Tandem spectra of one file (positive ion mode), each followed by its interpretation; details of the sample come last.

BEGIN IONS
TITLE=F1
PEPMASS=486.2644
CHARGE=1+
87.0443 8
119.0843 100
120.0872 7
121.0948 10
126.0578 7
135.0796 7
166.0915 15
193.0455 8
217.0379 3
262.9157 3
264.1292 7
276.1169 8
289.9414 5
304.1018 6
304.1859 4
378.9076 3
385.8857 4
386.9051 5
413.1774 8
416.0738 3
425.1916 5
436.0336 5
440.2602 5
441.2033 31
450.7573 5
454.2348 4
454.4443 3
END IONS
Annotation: No annotation. Elutes at 14.4 min.

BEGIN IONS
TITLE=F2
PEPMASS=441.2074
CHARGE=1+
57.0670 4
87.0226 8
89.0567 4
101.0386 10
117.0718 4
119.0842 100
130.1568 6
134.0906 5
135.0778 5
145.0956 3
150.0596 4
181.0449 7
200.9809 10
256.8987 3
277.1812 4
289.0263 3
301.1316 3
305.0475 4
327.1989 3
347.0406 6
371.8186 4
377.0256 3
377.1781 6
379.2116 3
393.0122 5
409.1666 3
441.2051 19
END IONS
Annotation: No confident match or formula. Elutes at 14.4 min.

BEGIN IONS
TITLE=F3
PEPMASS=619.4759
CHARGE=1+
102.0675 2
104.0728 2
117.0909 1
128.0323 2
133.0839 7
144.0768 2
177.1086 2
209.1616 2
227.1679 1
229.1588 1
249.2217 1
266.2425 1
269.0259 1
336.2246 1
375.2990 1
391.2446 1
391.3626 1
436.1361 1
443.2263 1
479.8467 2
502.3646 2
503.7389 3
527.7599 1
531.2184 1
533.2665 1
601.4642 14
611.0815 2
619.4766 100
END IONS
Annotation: Tentative composition C34H67O9+. This scan alone may not settle the call. Elutes at 14.6 min.

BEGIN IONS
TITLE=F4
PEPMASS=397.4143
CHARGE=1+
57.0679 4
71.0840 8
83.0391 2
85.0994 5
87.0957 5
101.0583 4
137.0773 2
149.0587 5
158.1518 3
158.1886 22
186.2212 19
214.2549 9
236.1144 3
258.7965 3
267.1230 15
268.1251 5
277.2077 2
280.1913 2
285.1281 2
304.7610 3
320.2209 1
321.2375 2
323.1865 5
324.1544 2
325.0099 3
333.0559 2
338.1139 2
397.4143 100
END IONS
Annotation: Ion C25H53N2O+, likely [M+H]+ of C25H52N2O; structure open. Elutes at 14.5 min.

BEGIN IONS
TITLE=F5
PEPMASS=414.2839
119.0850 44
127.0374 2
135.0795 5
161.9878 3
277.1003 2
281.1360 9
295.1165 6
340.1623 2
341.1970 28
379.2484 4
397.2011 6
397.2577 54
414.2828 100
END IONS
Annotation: Mass differences fit NH3 to 397.2577. Elutes at 14.5 min.

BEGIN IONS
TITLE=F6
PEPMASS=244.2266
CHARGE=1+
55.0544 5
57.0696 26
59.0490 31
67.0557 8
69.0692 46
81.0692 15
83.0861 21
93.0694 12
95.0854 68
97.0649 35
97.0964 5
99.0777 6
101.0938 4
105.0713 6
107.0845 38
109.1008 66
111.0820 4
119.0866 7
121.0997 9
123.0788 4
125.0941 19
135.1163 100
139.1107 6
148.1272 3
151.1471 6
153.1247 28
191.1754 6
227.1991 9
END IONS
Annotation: Ion C14H30NO2+, likely [M+NH4]+ of C14H26O2; structure open. Estimated probability 0.79. Elutes at 14.7 min.
Peak assignments: m/z 227.1991 C14H27O2+ (loss of NH3); m/z 151.1471 C11H19+ (loss of C3H11NO2); m/z 123.0788 C8H11O+; m/z 121.0997 C9H13+; m/z 109.1008 C8H13+; m/z 107.0845 C8H11+; m/z 97.0649 C6H9O+; m/z 95.0854 C7H11+; m/z 93.0694 C7H9+; m/z 83.0861 C6H11+; m/z 81.0692 C6H9+; m/z 69.0692 C5H9+; m/z 59.0490 C3H7O+; m/z 57.0696 C4H9+; m/z 55.0544 C4H7+

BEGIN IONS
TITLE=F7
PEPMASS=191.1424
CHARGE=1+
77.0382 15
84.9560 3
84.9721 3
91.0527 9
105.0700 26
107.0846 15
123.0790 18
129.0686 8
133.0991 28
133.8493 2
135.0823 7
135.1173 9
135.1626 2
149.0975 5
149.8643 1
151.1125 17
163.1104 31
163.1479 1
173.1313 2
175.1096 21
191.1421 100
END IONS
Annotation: Tentative composition C13H19O+. This scan alone may not settle the call. Estimated probability 0.84. Elutes at 14.5 min.
Peak assignments: m/z 191.1421 C13H19O+ precursor; m/z 173.1313 C13H17+ (loss of H2O); m/z 163.1104 C11H15O+ (loss of C2H4); m/z 129.0686 C10H9+ (loss of C3H10O); m/z 123.0790 C8H11O+ (loss of C5H8); m/z 107.0846 C8H11+ (loss of C5H8O); m/z 105.0700 C8H9+ (loss of C5H10O); m/z 77.0382 C6H5+
Possible structures for C13H18O [M+H]+ (probability): 0.18 4-[(E)-but-2-enylidene]-3,5,5-trimethylcyclohex-2-en-1-one, CC=CC=C1C(C)=CC(=O)CC1(C)C; 0.03 Megastigmatrienone, C=CC=CC1C(C)=CC(=O)CC1(C)C; 0.03 2-ethenyl-4,6,6-trimethylspiro[2.5]oct-4-en-8-one, C=CC1CC12C(=O)CC(C)(C)C=C2C; 0.03 3-(4-Isopropylphenyl)isobutyraldehyde, CC(C=O)Cc1ccc(C(C)C)cc1; 0.73 something else

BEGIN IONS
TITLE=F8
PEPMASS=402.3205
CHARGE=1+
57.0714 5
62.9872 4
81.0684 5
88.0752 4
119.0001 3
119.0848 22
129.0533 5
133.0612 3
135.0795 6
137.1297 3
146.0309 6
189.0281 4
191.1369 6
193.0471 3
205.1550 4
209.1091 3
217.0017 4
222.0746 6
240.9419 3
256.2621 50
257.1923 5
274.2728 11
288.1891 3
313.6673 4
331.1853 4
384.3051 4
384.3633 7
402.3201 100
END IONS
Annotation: Tentative composition C22H44NO5+. Estimated probability 0.54. Elutes at 14.5 min.
Peak assignments: m/z 402.3201 C22H44NO5+ precursor; m/z 274.2728 C16H36NO2+; m/z 256.2621 C16H34NO+; m/z 135.0795 C9H11O+; m/z 129.0533 C6H9O3+; m/z 119.0848 C9H11+; m/z 88.0752 C4H10NO+; m/z 81.0684 C6H9+

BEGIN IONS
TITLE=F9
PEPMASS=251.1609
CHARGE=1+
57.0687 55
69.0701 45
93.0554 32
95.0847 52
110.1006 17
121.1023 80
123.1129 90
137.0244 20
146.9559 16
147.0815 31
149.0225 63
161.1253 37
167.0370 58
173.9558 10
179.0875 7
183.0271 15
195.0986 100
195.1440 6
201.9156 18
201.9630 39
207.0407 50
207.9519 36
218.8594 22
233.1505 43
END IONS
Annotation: Ion C13H24NaO3+, likely [M+Na]+ of C13H24O3; structure open. Elutes at 14.6 min.

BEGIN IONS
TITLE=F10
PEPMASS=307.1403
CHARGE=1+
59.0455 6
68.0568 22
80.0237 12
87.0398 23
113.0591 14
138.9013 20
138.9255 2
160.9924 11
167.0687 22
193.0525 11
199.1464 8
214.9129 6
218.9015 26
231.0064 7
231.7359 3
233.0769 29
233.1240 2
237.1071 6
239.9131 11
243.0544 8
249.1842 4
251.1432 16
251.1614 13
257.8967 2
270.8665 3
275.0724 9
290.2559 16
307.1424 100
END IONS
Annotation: Composition C17H20N2NaO2+; not identified further. This ion alone may not settle the call. Elutes at 14.6 min.

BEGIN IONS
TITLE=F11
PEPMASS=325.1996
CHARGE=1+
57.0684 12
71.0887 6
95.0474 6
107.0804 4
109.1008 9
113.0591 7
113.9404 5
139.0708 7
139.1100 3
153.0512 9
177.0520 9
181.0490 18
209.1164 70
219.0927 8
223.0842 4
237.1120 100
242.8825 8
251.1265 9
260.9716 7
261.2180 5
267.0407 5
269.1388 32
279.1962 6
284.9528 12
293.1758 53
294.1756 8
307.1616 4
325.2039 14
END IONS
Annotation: Tentative composition C18H29O5+. This scan alone may not settle the call. Estimated probability 0.78. Elutes at 14.6 min.
Peak assignments: m/z 251.1265 C14H19O4+ (loss of C4H10O); m/z 237.1120 C13H17O4+ (loss of C5H12O); m/z 209.1164 C12H17O3+; m/z 181.0490 C9H9O4+; m/z 113.0591 C6H9O2+; m/z 109.1008 C8H13+

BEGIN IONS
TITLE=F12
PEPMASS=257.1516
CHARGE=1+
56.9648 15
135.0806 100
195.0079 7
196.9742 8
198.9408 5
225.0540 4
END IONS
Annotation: Tentatively Xylenol, Cc1cc(Cc2cc(C)c(O)c(C)c2)cc(C)c1O (C17H20O2, [M+H]+). Estimated probability 0.61. Elutes at 14.6 min.
Peak assignments: m/z 135.0806 C9H11O+

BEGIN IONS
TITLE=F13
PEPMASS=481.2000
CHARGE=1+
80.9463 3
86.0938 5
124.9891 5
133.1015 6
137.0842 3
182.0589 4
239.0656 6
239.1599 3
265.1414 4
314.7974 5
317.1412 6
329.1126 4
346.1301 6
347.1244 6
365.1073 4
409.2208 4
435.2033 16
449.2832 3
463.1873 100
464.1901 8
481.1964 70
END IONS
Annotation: Formula candidates: C23H33N2O7S+ 0.11. Mass differences fit H2O to 463.1873. Elutes at 14.4 min.

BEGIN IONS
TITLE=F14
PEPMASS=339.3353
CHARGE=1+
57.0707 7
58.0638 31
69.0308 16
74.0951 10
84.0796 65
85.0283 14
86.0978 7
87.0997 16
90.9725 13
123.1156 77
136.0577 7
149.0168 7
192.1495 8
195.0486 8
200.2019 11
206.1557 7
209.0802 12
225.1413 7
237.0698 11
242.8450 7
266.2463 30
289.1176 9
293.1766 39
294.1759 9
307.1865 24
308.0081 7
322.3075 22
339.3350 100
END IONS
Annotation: Tentative composition C21H43N2O+. Estimated probability 0.84. Elutes at 14.5 min.
Peak assignments: m/z 339.3350 C21H43N2O+ precursor; m/z 322.3075 C21H40NO+ (loss of NH3); m/z 266.2463 C17H32NO+ (loss of C4H11N); m/z 123.1156 C9H15+; m/z 84.0796 C5H10N+; m/z 74.0951 C4H12N+; m/z 58.0638 C3H8N+
Possible structures for C21H42N2O [M+H]+ (probability): 0.19 N-(2,2,6,6-tetramethylpiperidin-4-yl)dodecanamide, CCCCCCCCCCCC(=O)NC1CC(C)(C)NC(C)(C)C1; 0.81 something else

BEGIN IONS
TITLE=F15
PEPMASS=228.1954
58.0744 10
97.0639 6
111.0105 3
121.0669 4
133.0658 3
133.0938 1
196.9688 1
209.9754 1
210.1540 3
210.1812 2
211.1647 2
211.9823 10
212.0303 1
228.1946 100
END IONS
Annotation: Tentative composition C13H26NO2+. Elutes at 14.5 min.

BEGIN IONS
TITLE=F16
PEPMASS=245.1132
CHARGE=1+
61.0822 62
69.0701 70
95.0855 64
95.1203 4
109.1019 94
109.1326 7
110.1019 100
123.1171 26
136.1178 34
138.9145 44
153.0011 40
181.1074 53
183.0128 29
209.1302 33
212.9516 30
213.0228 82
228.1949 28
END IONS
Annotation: Unknown. Elutes at 14.7 min.

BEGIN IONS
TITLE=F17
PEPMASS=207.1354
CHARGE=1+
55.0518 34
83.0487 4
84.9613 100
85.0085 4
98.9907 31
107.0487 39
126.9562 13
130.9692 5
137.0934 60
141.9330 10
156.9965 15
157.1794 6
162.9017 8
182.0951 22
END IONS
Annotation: Composition C11H20NaO2+; not identified further. This ion alone may not settle the call. Some main peaks are unassigned, so the spectrum may be mixed. Elutes at 14.7 min.

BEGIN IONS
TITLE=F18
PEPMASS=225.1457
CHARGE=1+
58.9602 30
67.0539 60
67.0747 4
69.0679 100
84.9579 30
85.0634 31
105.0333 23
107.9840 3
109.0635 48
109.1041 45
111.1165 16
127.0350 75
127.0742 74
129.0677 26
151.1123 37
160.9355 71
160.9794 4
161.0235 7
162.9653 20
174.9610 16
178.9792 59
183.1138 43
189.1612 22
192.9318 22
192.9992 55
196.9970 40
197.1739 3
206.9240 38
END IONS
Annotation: Unassigned. Elutes at 14.6 min.

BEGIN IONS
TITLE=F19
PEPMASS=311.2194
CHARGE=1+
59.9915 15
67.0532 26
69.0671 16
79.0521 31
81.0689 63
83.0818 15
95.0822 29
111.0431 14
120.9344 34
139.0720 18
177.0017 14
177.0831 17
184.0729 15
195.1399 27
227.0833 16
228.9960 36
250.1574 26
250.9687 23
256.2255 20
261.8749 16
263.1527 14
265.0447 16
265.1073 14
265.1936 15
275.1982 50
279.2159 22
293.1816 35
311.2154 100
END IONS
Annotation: Mass differences fit 2 H2O to 275.1982. Elutes at 14.6 min.

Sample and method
Species: Mus musculus
Acquired on: 6545 Q-TOF LC/MS
Study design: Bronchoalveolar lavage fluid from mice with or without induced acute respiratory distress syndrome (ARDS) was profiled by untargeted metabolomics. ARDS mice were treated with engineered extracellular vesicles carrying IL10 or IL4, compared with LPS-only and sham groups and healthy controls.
Run details: treatment: sham (no EV treatment); extract: chloroform-methanol-water (1:3:1); latitude and longitude as deposited: 40.00 N, 83.02 W; health: ARDS model; material: bronchoalveolar lavage fluid
Title: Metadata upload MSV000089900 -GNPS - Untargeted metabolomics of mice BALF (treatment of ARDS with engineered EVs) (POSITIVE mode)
